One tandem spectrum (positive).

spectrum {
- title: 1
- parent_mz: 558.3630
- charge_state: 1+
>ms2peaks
89.060   1000 <C4H9O2+>; 355.263   539; 133.086   525; 142.938   328; 373.274   317; 73.029   237 <C3H5O2+>; 87.044   216 <C4H7O2+>; 177.112   159 <C8H17O4+>; 59.050   119 <C3H7O+>; 81.070   110 <C6H9+>
162.113   90 <C7H16NO3+>; 109.101   89 <C8H13+>; 126.022   87; 95.085   85 <C7H11+>
}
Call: Ion formula probably C29H52NO9+. Elutes at 4.7 min.

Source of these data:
Source: Homo sapiens
Acquired on: Q Exactive
Study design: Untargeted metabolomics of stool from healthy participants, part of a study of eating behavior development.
Run details: material: stool; clinical group: healthy; method: C18 RP-UHPLC, Q Exactive, positive mode; extract: ethanol-water (9:1)
Project: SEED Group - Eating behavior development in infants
Keywords: Metabolomics
MassIVE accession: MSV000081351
